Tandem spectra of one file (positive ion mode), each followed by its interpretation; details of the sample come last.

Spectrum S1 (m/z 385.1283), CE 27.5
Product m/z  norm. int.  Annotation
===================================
    79.0550          65     C6H7+
   107.0495          98    C7H7O+
   167.0705         321  C9H11O3+
   207.0805          61  C15H11O+
   231.1009          83 C14H15O3+
   233.0965          55  C17H13O+
   235.0752         101 C16H11O2+
   263.0695          68
   264.0778          62 C17H12O3+•
   277.0861          59 C18H13O3+
   278.0931          65 C18H14O3+•
   279.1009          84
   282.0887          92 C17H14O4+•
   293.1163          87
   295.0963          68 C18H15O4+ loss of C3H6O3
   307.0963         265 C19H15O4+ loss of C2H6O3
   310.0824          59
   323.0914          76 C19H15O5+ loss of C2H6O2
   325.1059          57
   343.1181         135 C19H19O6+ loss of C2H2O
   353.1391          79
   385.1263         999 C21H21O7+ precursor
Interpretation: Ion formula probably C21H21O7+.

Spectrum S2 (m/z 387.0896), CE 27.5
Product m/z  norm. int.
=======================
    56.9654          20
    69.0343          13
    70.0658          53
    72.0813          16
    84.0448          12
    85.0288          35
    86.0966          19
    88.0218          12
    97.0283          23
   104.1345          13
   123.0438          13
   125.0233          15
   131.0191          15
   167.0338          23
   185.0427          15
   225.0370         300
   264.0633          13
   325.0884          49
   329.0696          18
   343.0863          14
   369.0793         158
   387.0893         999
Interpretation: Losses from the precursor: H2O to 369.0793, C6H10O5 to 225.0370. By mass alone: 167.0338 C8H7O4+, 97.0283 C5H5O2+, 86.0966 C5H12N+, 85.0288 C4H5O2+, 72.0813 C4H10N+. No confident formula. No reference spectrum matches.

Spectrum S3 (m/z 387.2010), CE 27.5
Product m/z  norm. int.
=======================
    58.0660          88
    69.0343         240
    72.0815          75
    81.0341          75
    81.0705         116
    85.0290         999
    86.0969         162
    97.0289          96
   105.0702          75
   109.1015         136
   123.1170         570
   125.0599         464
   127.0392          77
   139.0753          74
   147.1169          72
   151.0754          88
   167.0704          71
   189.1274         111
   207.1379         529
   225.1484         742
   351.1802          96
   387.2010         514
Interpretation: Losses from the precursor: C6H10O5 to 225.1484, C6H12O6 to 207.1379. By mass alone: 167.0704 C9H11O3+, 151.0754 C9H11O2+, 147.1169 C11H15+, 127.0392 C6H7O3+, 125.0599 C7H9O2+, 123.1170 C9H15+, 109.1015 C8H13+, 105.0702 C8H9+, 97.0289 C5H5O2+, 86.0969 C5H12N+. No confident formula. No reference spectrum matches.

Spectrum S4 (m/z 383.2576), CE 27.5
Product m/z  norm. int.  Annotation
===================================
    69.0707         398     C5H9+
    81.0703         528     C6H9+
    85.0655         351    C5H9O+
    93.0703         514     C7H9+
    95.0860         525    C7H11+
   105.0702         752     C8H9+
   107.0857         352    C8H11+
   119.0859         471    C9H11+
   121.1013         366    C9H13+
   133.1013         344   C10H13+
   143.0855         323   C11H11+
   145.1010         332   C11H13+
   157.1012         360   C12H13+
   159.1169         366   C12H15+
   171.1169         317   C13H15+
   189.1275         305  C13H17O+
   209.1322         323   C16H17+
   223.1480         458   C17H19+
   279.2098         364
   337.2519         814
   365.2472         641 C25H33O2+ loss of H2O
   383.2579         999 C25H35O3+ precursor
Interpretation: The ion is C25H35O3+. Likely class: Steroids and steroid derivatives.

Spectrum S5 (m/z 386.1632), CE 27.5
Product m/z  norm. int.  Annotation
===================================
    81.0706         309     C6H9+
    88.0398         417  C3H6NO2+
    91.0547         392     C7H7+
    93.0703         289     C7H9+
   105.0703         811     C8H9+
   107.0858         331    C8H11+
   119.0857         332    C9H11+
   122.0275         415 C3H8NO2S+
   131.0856         434   C10H11+
   133.1012         333   C10H13+
   137.0598         461   C8H9O2+
   138.0633         292
   145.1012         676   C11H13+
   147.1169         619   C11H15+
   157.1014         272   C12H13+
   175.1115         360  C12H15O+
   201.1274         751  C14H17O+
   229.1225         309 C15H17O2+
   251.1096         324 C14H19O2S+
   297.1157         999 C15H21O4S+ loss of C3H7NO2
   340.1582         445 C17H26NO4S+ loss of CH2O2
   386.1639         756 C18H28NO6S+ precursor
Interpretation: Ion formula probably C18H28NO6S+.

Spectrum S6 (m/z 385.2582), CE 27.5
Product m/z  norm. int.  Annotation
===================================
    55.0550         177     C4H7+
    67.0550         287     C5H7+
    69.0706         176     C5H9+
    79.0549         304     C6H7+
    81.0705         362     C6H9+
    91.0546         205     C7H7+
    93.0704         398     C7H9+
    95.0860         267    C7H11+
   105.0703         243     C8H9+
   107.0496         199    C7H7O+
   109.0650         170    C7H9O+
   111.0444         185   C6H7O2+
   121.0650         189    C8H9O+
   131.0855         167   C10H11+
   165.1275         198  C11H17O+
   167.0703         454  C9H11O3+
   181.1222         999 C11H17O2+
   193.0859         211 C11H13O3+
   289.2163         184 C19H29O2+ loss of C2H8O4
   293.2108         235 C18H29O3+ loss of C3H8O3
   305.2112         174 C19H29O3+ loss of C2H8O3
   351.2527         704
Interpretation: Ion C21H37O6+, likely [M+H]+ of C21H36O6; structure open.

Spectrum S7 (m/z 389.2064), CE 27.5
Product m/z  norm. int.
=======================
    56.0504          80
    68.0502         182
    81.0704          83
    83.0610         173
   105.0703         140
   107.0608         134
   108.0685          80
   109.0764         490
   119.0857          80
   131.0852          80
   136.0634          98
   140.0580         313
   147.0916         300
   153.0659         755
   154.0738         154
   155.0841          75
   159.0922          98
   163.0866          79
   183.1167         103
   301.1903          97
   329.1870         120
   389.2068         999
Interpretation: By mass alone: 159.0922 C10H11N2+, 153.0659 C7H9N2O2+, 147.0916 C9H11N2+, 119.0857 C9H11+, 109.0764 C6H9N2+, 107.0608 C6H7N2+, 105.0703 C8H9+, 81.0704 C6H9+. Ranked ion formulas (unconfirmed): C21H29N2O5+, score 0.30. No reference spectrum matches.

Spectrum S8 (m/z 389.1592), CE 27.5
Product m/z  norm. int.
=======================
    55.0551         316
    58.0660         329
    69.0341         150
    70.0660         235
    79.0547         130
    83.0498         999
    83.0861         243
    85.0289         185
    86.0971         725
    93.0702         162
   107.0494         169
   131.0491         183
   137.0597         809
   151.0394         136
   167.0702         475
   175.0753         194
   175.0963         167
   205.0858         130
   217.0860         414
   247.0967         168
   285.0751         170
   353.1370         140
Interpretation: By mass alone: 107.0494 C7H7O+, 93.0702 C7H9+, 85.0289 C4H5O2+, 79.0547 C6H7+. No confident formula. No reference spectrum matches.

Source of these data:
Source given for the study: Liriodendron chinense
Instrument: Q Exactive
Dataset: Reference metabolome of Liriodendron chinense, several tissues, redundant spectra removed
